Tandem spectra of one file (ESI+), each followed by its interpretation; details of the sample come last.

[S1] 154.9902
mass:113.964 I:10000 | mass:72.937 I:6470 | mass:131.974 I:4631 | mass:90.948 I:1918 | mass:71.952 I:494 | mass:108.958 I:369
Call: Reads as inorganic or metal-containing ion. Retention time: 3.2 min.

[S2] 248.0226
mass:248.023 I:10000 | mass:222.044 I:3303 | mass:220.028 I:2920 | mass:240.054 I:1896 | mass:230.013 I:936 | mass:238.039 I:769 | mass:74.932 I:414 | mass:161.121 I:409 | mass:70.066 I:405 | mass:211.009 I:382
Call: Probably not a sample metabolite as such: calcium adduct ion, CaC10H10NO4+. Retention time: 2.4 min.

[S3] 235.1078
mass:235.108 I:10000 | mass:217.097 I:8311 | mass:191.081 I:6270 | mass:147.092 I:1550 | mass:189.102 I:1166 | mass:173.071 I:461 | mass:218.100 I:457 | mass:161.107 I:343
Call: [M+H]+ of C12H14N2O3; best candidate, uncertain: 4-(2-hydroxyethyl)-6,7-dimethyl-1H-quinoxaline-2,3-dione, Cc1cc2[nH]c(=O)c(=O)n(CCO)c2cc1C. Retention time: 2.9 min.
Fragment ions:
- 147.092 C9H11N2+ loss of C3H4O3
- 161.107 C10H13N2+ loss of C2H2O3
- 173.071 C10H9N2O+ loss of C2H6O2
- 189.102 C11H13N2O+ loss of CH2O2
- 191.081 C10H11N2O2+ loss of C2H4O
- 217.097 C12H13N2O2+ loss of H2O
- 235.108 C12H15N2O3+ (precursor)
Structure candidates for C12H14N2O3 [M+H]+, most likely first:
- 4-(2-hydroxyethyl)-6,7-dimethyl-1H-quinoxaline-2,3-dione, Cc1cc2[nH]c(=O)c(=O)n(CCO)c2cc1C, p=0.56
- other, p=0.44

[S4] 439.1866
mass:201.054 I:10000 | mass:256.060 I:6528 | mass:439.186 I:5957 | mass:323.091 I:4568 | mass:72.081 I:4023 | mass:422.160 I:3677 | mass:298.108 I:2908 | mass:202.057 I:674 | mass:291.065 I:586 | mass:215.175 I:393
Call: C24H27N2O6+; most likely C24H26N2O6 as [M+H]+. No structure assigned. Retention time: 3.0 min.
Fragment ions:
- 72.081 C4H10N+
- 201.054 C12H9O3+
- 256.060 C14H10NO4+
- 291.065 C18H11O4+
- 298.108 C17H16NO4+
- 323.091 C19H15O5+
- 422.160 C24H24NO6+ loss of NH3
- 439.186 C24H27N2O6+ (precursor)

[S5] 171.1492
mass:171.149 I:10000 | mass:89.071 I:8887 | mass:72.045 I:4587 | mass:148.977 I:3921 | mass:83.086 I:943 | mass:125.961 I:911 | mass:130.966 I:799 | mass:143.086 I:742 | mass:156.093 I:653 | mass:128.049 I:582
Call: [M+H]+ of C9H18N2O; best candidate, uncertain: 3-Cyclohexyl-1,1-dimethylurea, CN(C)C(=O)NC1CCCCC1. Retention time: 2.6 min.
Fragment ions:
- 72.045 C3H6NO+ loss of C6H13N
- 83.086 C6H11+ loss of C3H8N2O
- 89.071 C3H9N2O+ loss of C6H10
- 171.149 C9H19N2O+ (precursor)
Structure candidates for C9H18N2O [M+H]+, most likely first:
- 3-Cyclohexyl-1,1-dimethylurea, CN(C)C(=O)NC1CCCCC1, p=0.55
- other, p=0.45

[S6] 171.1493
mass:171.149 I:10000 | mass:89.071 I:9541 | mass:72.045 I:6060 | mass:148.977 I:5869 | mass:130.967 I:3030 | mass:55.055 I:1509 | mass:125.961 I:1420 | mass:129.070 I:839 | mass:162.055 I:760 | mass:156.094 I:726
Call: Tentatively 3-Cyclohexyl-1,1-dimethylurea, CN(C)C(=O)NC1CCCCC1 or a related isomer (C9H18N2O, [M+H]+). Retention time: 3.1 min.
Fragment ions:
- 55.055 C4H7+
- 72.045 C3H6NO+ loss of C6H13N
- 89.071 C3H9N2O+ loss of C6H10
- 171.149 C9H19N2O+ (precursor)
Structure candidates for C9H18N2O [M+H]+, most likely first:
- 3-Cyclohexyl-1,1-dimethylurea, CN(C)C(=O)NC1CCCCC1, p=0.46
- other, p=0.54

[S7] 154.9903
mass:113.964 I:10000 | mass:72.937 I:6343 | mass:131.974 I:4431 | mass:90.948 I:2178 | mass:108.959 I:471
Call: Reads as inorganic or metal-containing ion. Retention time: 2.5 min.

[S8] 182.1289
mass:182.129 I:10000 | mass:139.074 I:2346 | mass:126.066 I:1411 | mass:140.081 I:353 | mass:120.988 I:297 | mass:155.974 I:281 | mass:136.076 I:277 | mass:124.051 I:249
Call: Best ion formula, uncertain: C9H16N3O+. Retention time: 2.6 min.
Fragment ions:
- 124.051 C5H6N3O+ loss of C4H10
- 126.066 C5H8N3O+ loss of C4H8
- 136.076 C8H10NO+ loss of CH6N2
- 139.074 C6H9N3O+•
- 140.081 C6H10N3O+ loss of C3H6
- 182.129 C9H16N3O+ (precursor)

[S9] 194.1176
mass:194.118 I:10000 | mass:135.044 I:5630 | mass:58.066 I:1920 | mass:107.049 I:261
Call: [M]+ of C11H16NO2; best candidate, uncertain: (4-carboxyphenyl)methyl-trimethylazanium, C[N+](C)(C)Cc1ccc(C(=O)O)cc1. Retention time: 3.1 min.
Fragment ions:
- 58.066 C3H8N+
- 107.049 C7H7O+ loss of C4H9NO
- 135.044 C8H7O2+ loss of C3H9N
- 194.118 C11H16NO2+ (precursor)
Structure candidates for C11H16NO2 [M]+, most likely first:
- (4-carboxyphenyl)methyl-trimethylazanium, C[N+](C)(C)Cc1ccc(C(=O)O)cc1, p=0.58
- (3-carboxyphenyl)methyl-trimethylazanium, C[N+](C)(C)Cc1cccc(C(=O)O)c1, p=0.06
- other, p=0.36

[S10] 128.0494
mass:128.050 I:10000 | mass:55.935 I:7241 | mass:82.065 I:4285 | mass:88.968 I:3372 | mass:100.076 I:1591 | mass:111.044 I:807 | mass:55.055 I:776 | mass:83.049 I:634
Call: Best ion formula, uncertain: C9H6N+. Another ion of the same compound would help confirm this. Some main peaks are unassigned, so the spectrum may be mixed. Retention time: 2.3 min.

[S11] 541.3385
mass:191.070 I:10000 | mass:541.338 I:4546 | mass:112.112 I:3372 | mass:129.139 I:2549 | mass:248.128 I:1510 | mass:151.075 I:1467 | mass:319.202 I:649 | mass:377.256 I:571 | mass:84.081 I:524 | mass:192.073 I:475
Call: C30H45N4O5+; most likely C30H44N4O5 as [M+H]+. No structure assigned. Retention time: 2.5 min.
Fragment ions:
- 84.081 C5H10N+
- 112.112 C7H14N+
- 129.139 C7H17N2+
- 151.075 C9H11O2+
- 191.070 C11H11O3+
- 248.128 C14H18NO3+
- 319.202 C18H27N2O3+
- 377.256 C20H33N4O3+
- 541.338 C30H45N4O5+ (precursor)

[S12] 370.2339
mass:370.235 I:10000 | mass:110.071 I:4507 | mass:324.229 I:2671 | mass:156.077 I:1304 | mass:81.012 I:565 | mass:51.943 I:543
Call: Best ion formula, uncertain: C18H32N3O5+. Retention time: 2.6 min.
Fragment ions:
- 110.071 C5H8N3+
- 156.077 C6H10N3O2+
- 324.229 C17H30N3O3+ loss of CH2O2
- 370.235 C18H32N3O5+ (precursor)

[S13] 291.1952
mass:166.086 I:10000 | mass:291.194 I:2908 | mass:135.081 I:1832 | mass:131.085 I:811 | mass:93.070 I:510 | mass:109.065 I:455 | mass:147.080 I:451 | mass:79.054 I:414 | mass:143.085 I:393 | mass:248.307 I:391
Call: Best ion formula, uncertain: C18H27O3+. Some main peaks are unassigned, so the spectrum may be mixed. Retention time: 3.0 min.

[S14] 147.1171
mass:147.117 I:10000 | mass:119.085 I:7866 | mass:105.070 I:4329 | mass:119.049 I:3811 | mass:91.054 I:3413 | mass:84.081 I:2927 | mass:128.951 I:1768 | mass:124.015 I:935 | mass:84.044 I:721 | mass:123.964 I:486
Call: Neutral losses: C2H4 to 119.085, C3H6 to 105.070, C4H8 to 91.054. Low-mass fragments fit 119.085 C9H11+, 105.070 C8H9+, 91.054 C7H7+. Commonly read as 91.054 (benzyl or tropylium), though other structures fit. Retention time: 2.6 min.

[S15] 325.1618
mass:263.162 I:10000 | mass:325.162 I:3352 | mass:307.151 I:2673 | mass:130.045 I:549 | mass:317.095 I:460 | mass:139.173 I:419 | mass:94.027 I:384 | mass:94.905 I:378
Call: Best ion formula, uncertain: C15H26NaO6+. Retention time: 2.9 min.
Fragment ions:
- 263.162 C14H24NaO3+ loss of CH2O3
- 307.151 C15H24NaO5+ loss of H2O
- 325.162 C15H26NaO6+ (precursor)

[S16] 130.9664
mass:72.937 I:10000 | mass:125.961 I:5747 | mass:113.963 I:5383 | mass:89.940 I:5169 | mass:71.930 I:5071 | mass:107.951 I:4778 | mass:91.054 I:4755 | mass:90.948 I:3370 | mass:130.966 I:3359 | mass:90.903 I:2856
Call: Reads as inorganic or metal-containing ion. Retention time: 2.8 min.

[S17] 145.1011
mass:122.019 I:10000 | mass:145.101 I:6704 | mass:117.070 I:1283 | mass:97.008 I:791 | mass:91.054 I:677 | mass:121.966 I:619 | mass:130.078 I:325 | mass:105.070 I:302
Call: Composition C11H13+; not identified further. Some main peaks are unassigned, so the spectrum may be mixed. Retention time: 2.7 min.

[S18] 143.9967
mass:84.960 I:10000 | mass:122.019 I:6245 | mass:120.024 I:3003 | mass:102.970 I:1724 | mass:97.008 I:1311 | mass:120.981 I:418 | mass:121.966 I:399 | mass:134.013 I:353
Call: Reads as inorganic or metal-containing ion. A better scan would help confirm this. Retention time: 3.0 min.

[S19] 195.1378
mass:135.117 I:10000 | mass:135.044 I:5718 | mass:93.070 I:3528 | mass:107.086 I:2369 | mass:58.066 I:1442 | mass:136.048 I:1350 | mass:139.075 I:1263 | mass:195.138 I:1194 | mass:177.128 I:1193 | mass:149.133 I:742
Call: C12H19O2+; most likely C12H18O2 as [M+H]+. No structure assigned. Retention time: 2.7 min.
Fragment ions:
- 93.070 C7H9+
- 107.086 C8H11+ loss of C4H8O2
- 135.117 C10H15+ loss of C2H4O2
- 139.075 C8H11O2+ loss of C4H8
- 149.133 C11H17+ loss of CH2O2
- 177.128 C12H17O+ loss of H2O
- 195.138 C12H19O2+ (precursor)
Structure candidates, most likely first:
- C=C(C)C1CC=C(C)C(OC(C)=O)C1 as [M+H]+, p=0.34
- cucurbic acid, CCC=CCC1C(O)CCC1CC(=O)O as [M+H-H2O]+, p=0.04
- other, p=0.62

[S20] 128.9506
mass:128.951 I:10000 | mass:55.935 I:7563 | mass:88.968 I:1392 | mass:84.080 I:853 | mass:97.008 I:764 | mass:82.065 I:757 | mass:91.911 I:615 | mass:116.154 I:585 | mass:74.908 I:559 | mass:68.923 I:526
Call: Reads as inorganic or metal-containing ion. Retention time: 2.9 min.

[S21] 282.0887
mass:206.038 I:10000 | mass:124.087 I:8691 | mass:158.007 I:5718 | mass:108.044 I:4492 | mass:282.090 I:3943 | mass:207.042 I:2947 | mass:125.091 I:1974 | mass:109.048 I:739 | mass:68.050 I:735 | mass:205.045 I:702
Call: Low-mass fragments fit 124.087 C6H10N3+, 108.044 C6H6NO+, 68.050 C4H6N+. Retention time: 2.4 min.

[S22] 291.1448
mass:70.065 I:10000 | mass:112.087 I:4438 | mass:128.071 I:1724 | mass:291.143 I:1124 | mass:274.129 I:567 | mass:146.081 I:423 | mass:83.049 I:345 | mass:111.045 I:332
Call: Best ion formula, uncertain: C14H19N4O3+. A better scan would help confirm this. Retention time: 2.3 min.
Fragment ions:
- 70.065 C4H8N+
- 112.087 C5H10N3+
- 128.071 C6H10NO2+
- 146.081 C6H12NO3+
- 291.143 C14H19N4O3+ (precursor)

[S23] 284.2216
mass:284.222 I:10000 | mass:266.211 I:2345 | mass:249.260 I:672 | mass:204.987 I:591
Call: C16H30NO3+; most likely C16H29NO3 as [M+H]+. No structure assigned. Retention time: 3.1 min.
Fragment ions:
- 266.211 C16H28NO2+ loss of H2O
- 284.222 C16H30NO3+ (precursor)

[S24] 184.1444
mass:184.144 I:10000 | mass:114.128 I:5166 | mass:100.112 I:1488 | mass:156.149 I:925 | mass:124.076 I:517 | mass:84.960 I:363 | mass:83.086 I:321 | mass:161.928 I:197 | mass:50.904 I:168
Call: C9H18N3O+; most likely C9H17N3O as [M+H]+. No structure assigned. Retention time: 2.4 min.
Fragment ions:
- 83.086 C6H11+
- 100.112 C6H14N+ loss of C3H4N2O
- 114.128 C7H16N+ loss of C2H2N2O
- 124.076 C7H10NO+ loss of C2H8N2
- 156.149 C8H18N3+ loss of CO
- 184.144 C9H18N3O+ (precursor)
Structure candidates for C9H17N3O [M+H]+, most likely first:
- CCCCCC1C(=O)N=C(N)N1C (in silico), p=0.16
- other, p=0.84

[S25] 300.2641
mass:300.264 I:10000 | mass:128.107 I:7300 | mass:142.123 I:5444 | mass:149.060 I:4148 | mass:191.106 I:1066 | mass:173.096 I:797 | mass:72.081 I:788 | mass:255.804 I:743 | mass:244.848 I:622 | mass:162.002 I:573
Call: Composition C16H34N3O2+; not identified further. A better scan would help confirm this. Retention time: 2.6 min.
Fragment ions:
- 72.081 C4H10N+
- 128.107 C7H14NO+
- 142.123 C8H16NO+
- 149.060 C9H9O2+
- 300.264 C16H34N3O2+ (precursor)

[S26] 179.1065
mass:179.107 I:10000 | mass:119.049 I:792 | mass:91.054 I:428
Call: C11H15O2+; most likely C11H14O2 as [M+H]+. No structure assigned. A better scan would help confirm this. Retention time: 2.4 min.
Fragment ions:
- 91.054 C7H7+ loss of C4H8O2
- 119.049 C8H7O+ loss of C3H8O
- 179.107 C11H15O2+ (precursor)
Structure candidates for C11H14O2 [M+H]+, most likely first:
- Isopropyl phenylacetate, CC(C)OC(=O)Cc1ccccc1, p=0.24
- Benzyl isobutyrate, CC(C)C(=O)OCc1ccccc1, p=0.04
- 4-(3-hydroxybutyl)benzaldehyde, CC(O)CCc1ccc(C=O)cc1, p=0.03
- other, p=0.69

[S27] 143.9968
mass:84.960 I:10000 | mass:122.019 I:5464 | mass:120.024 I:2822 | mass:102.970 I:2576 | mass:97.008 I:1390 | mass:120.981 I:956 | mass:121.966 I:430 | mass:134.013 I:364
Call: Reads as inorganic or metal-containing ion. A better scan would help confirm this. Retention time: 2.5 min.

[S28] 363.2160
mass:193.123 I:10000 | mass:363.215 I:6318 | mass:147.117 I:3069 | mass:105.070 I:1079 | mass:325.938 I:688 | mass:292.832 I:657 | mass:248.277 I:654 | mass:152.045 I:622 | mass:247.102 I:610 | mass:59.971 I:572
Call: C21H31O5+; most likely C21H30O5 as [M+H]+. No structure assigned. Retention time: 3.1 min.
Fragment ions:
- 105.070 C8H9+
- 147.117 C11H15+
- 193.123 C12H17O2+
- 363.215 C21H31O5+ (precursor)

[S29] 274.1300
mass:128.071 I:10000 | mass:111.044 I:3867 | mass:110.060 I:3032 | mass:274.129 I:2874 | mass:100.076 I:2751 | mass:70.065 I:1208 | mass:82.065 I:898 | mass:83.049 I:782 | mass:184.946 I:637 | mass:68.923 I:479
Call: Low-mass fragments fit 128.071 C6H10NO2+, 111.044 C6H7O2+, 110.060 C6H8NO+, 100.076 C5H10NO+, 83.049 C5H7O+, 82.065 C5H8N+, 70.065 C4H8N+. Retention time: 2.3 min.

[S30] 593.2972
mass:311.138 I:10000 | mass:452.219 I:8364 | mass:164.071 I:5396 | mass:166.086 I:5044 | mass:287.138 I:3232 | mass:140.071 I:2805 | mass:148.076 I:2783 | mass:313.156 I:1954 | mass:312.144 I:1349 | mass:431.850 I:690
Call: C32H41N4O7+; most likely C32H40N4O7 as [M+H]+. No structure assigned. Retention time: 3.1 min.
Fragment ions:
- 140.071 C7H10NO2+
- 148.076 C9H10NO+
- 164.071 C9H10NO2+
- 166.086 C9H12NO2+
- 287.138 C16H19N2O3+
- 311.138 C18H19N2O3+
- 313.156 C21H19N3+•

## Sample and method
Source: Mus musculus
Instrument: Q Exactive
Treatment: vehicle (borate-buffered saline)
Method: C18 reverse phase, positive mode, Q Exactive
Time: day 62
Setting: chronic disruption of rhythms
Material: feces
Latitude and longitude as deposited: 40.10 N, 107.25 W
Social defeat: SD
Strain: C57BL/6N
Title: ONR Primary - Stool
